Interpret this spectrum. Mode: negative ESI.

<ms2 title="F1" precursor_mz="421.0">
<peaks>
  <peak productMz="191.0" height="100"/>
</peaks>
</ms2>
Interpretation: Likely inorganic or metal-containing ion. Estimated probability 0.65.

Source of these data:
Mass spectrometer: LTQ-FT
